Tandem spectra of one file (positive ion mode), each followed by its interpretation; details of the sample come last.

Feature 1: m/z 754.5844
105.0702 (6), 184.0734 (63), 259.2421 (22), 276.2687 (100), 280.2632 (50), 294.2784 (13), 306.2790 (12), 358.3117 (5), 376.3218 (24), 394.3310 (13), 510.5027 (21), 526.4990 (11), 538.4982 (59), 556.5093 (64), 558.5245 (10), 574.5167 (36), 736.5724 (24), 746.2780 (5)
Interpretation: Precursor loses H2O to 736.5724. Fragments with one fitting formula: 105.0702 C8H9+. tR 463 s.

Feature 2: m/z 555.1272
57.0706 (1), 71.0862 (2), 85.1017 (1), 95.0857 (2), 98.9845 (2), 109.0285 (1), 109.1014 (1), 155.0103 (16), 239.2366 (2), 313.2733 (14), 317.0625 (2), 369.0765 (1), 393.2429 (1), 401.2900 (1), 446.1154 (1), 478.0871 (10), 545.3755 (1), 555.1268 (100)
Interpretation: Fragments with one fitting formula: 109.1014 C8H13+, 109.0285 C6H5O2+, 95.0857 C7H11+, 85.1017 C6H13+, 71.0862 C5H11+, 57.0706 C4H9+. tR 447 s.

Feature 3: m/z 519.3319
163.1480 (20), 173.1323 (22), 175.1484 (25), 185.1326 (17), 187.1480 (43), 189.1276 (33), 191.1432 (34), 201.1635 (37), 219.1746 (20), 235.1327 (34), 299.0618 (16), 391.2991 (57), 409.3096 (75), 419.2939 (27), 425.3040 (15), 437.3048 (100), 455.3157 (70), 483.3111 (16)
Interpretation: Fragment formulas: 455.3157 C29H43O4+, 437.3048 C29H41O3+, 409.3096 C28H41O2+, 391.2991 C28H39O+. Tentatively CC1(C)CCC2(C(=O)O)CCC3(C)C(=CCC4C5(C)CC(O)C(O)C(C)(C(=O)O)C5CCC43C)C2C1O or a related isomer (C30H46O7, [M+H]+). Class: Prenol lipids. tR 300 s.

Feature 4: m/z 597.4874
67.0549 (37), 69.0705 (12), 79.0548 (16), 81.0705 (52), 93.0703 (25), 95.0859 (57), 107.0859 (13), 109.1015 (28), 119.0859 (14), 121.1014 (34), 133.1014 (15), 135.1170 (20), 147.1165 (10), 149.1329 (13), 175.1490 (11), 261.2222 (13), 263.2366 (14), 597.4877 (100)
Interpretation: Fragments: 121.1014 C9H13+, 109.1015 C8H13+, 95.0859 C7H11+, 93.0703 C7H9+, 81.0705 C6H9+, 67.0549 C5H7+. Best ion formula, uncertain: C39H65O4+. tR 457 s.

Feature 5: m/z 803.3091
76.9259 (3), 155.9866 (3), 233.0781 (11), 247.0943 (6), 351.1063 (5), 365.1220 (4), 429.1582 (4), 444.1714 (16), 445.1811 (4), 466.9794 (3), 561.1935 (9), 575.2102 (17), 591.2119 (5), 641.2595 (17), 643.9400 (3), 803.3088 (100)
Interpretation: Fragment formulas: 561.1935 C26H34NaO12+, 233.0781 C11H14NaO4+. C38H52NaO17+; most likely C38H52O17 as [M+Na]+. No structure assigned. tR 295 s.

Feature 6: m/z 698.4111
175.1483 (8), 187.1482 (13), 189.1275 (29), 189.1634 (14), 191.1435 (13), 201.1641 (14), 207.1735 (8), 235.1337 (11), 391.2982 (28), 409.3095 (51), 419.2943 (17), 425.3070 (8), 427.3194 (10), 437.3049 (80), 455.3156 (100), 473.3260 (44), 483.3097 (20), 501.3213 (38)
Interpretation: Main product ions: 473.3260 C29H45O5+, 455.3156 C29H43O4+, 409.3095 C28H41O2+. Tentatively CC1(C)CCC2(C(=O)OC3OC(CO)C(O)C(O)C3O)CCC3(C)C(=CCC4C5(C)CC(O)C(O)C(C)(OC=O)C5CCC43C)C2C1O or a related isomer (C36H56O12, [M+NH4]+). tR 300 s.

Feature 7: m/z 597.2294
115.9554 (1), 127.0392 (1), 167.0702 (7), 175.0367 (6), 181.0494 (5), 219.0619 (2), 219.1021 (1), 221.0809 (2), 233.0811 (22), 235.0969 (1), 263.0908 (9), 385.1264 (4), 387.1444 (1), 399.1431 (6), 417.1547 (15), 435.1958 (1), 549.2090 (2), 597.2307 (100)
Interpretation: Formula candidates: C27H37N2O13+ 0.21. Fragments with one fitting formula: 127.0392 C6H7O3+. tR 276 s.

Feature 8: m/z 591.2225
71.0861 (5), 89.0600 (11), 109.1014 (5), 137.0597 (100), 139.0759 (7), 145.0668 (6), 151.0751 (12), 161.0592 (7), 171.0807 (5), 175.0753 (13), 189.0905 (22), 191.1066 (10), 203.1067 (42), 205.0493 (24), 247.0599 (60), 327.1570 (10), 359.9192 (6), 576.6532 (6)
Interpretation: Formula candidates: C33H35O10+ 0.63. The first would be C33H34O10 as [M+H]+. Under C33H35O10+: peaks explained: 247.0599 C13H11O5+, 203.1067 C13H15O2+, 137.0597 C8H9O2+. tR 447 s.

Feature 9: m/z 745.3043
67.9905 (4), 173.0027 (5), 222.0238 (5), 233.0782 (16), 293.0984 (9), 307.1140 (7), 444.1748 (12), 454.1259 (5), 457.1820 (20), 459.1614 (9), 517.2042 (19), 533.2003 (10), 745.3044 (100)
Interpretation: Fragment formulas: 517.2042 C25H34NaO10+, 459.1614 C22H28NaO9+, 457.1820 C23H30NaO8+, 307.1140 C14H20NaO6+, 293.0984 C13H18NaO6+, 233.0782 C11H14NaO4+. C36H50NaO15+; most likely C36H50O15 as [M+Na]+. No structure assigned. tR 323 s.

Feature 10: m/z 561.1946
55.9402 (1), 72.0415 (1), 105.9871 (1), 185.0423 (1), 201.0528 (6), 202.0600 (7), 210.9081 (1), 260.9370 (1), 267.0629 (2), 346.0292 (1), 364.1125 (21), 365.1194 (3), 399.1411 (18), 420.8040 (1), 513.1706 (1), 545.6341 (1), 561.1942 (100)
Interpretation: Fragments: 399.1411 C20H24NaO7+, 365.1194 C16H22NaO8+, 267.0629 C14H12NaO4+, 201.0528 C10H10NaO3+, 185.0423 C6H10NaO5+. C26H34NaO12+; most likely C26H34O12 as [M+Na]+. No structure assigned. tR 305 s.
Chance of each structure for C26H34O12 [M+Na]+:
Citrusin A, COc1cc(C=CCO)ccc1OC(CO)C(O)c1ccc(OC2OC(CO)C(O)C(O)C2O)c(OC)c1 (0.17)
not listed (0.83)

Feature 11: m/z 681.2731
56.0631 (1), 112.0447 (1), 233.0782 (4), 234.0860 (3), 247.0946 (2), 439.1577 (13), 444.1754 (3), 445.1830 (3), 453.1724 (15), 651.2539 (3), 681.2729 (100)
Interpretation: C31H46NaO15+; most likely C31H46O15 as [M+Na]+. No structure assigned. This ion alone may not settle the call. tR 282 s.

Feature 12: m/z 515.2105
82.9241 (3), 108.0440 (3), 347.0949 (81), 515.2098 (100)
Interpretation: Best ion formula, uncertain: C22H36NaO12+. tR 319 s.

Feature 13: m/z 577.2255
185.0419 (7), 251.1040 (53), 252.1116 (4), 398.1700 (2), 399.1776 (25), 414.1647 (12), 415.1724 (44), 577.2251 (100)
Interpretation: Main product ions: 415.1724 C21H28NaO7+, 399.1776 C21H28NaO6+, 251.1040 C15H16NaO2+. Tentatively Cc1cc2c(C(C)C)ccc(C)c2c(OC2OC(CO)C(O)C(O)C2O)c1OC1OC(CO)C(O)C(O)C1O or a related isomer (C27H38O12, [M+Na]+). Class: Prenol lipids. tR 332 s.
Chance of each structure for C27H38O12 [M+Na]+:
Cc1cc2c(C(C)C)ccc(C)c2c(OC2OC(CO)C(O)C(O)C2O)c1OC1OC(CO)C(O)C(O)C1O (0.41)
not listed (0.59)

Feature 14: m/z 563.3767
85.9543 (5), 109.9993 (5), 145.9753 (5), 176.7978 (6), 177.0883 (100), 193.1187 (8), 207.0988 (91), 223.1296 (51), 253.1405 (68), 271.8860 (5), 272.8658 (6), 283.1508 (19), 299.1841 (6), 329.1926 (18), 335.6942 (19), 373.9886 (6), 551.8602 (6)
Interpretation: Formula candidates: C27H56NaO10+ 0.56. The first would be C27H56O10 as [M+Na]+. tR 380 s.

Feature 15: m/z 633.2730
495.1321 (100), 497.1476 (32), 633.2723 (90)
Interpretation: Main product ions: 497.1476 C17H30NaO15+, 495.1321 C17H28NaO15+. Best ion formula, uncertain: C27H46NaO15+. tR 302 s.

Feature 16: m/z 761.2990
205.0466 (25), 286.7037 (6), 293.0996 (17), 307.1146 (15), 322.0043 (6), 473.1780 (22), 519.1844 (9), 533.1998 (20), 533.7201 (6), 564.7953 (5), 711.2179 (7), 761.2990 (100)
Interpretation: Best ion formula, uncertain: C36H50NaO16+. tR 293 s.

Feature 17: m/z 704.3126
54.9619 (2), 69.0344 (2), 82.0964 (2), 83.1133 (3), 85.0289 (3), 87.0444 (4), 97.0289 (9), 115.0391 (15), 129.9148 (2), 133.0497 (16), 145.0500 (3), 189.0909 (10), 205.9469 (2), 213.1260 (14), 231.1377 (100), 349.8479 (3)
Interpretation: C32H50NO16+; most likely C32H46O16 as [M+NH4]+. No structure assigned. tR 324 s.

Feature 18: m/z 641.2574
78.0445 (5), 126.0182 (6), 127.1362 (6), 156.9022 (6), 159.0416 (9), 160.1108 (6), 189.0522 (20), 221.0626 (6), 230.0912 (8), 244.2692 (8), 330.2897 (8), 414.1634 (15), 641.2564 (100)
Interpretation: Best ion formula, uncertain: C32H42NaO12+. This scan alone may not settle the call. tR 315 s.

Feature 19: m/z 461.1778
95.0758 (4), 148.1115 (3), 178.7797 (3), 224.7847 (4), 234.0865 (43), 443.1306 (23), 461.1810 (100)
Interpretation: Best ion formula, uncertain: C24H29O9+. Possibly formed in the source. tR 296 s.

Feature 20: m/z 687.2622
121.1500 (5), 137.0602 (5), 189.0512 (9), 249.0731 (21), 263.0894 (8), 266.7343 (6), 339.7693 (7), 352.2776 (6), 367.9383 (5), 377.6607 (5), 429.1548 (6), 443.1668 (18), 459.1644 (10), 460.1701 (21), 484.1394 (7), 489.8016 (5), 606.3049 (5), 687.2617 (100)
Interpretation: Main product ions: 443.1668 C22H28NaO8+, 429.1548 C23H25O8+, 263.0894 C12H16NaO5+, 249.0731 C11H14NaO5+. Best ion formula, uncertain: C33H44NaO14+. tR 298 s.

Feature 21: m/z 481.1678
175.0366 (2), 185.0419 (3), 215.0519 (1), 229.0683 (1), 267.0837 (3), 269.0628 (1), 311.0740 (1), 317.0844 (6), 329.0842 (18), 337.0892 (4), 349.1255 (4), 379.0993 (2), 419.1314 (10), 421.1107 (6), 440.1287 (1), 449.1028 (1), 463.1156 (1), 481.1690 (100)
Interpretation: Peaks explained: 419.1314 C19H24NaO9+, 329.0842 C12H18NaO9+. Best ion formula, uncertain: C21H30NaO11+. tR 285 s.

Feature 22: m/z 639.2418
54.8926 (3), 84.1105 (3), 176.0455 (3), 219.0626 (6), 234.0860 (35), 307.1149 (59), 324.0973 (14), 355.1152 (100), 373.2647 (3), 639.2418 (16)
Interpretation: C32H40NaO12+; most likely C32H40O12 as [M+Na]+. No structure assigned. tR 310 s.

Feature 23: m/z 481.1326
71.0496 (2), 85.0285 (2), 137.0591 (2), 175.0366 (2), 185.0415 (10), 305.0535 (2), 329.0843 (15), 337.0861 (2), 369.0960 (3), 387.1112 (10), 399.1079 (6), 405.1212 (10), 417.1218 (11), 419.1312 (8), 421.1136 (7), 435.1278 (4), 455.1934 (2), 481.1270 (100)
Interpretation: Precursor loses CH2O2 to 435.1278, C2H4O2 to 421.1136. Fragments with one fitting formula: 85.0285 C4H5O2+, 71.0496 C4H7O+. tR 287 s.

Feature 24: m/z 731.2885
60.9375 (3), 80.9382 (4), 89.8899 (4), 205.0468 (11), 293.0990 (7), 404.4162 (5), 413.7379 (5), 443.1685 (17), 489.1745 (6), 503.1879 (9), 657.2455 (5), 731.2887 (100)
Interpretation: Main product ions: 503.1879 C24H32NaO10+, 293.0990 C13H18NaO6+, 205.0468 C9H10NaO4+. Best ion formula, uncertain: C35H48NaO15+. tR 281 s.

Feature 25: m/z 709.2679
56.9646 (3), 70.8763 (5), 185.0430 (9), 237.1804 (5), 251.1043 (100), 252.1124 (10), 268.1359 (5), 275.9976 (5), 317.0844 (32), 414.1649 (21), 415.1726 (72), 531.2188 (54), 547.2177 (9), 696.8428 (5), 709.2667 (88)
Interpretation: Peaks explained: 531.2188 C26H36NaO10+, 415.1726 C21H28NaO7+, 251.1043 C15H16NaO2+. Best ion formula, uncertain: C32H46NaO16+. tR 324 s.
Chance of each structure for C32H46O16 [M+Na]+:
Secoisolariciresinol diglucoside, COc1cc(CC(COC2OC(CO)C(O)C(O)C2O)C(COC2OC(CO)C(O)C(O)C2O)Cc2ccc(O)c(OC)c2)ccc1O (0.11)
not listed (0.89)

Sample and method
Species: Ulmus rubra
Mass spectrometer: Orbitrap Fusion
Material: stem
Setting: botanical garden, adult live plants
Project: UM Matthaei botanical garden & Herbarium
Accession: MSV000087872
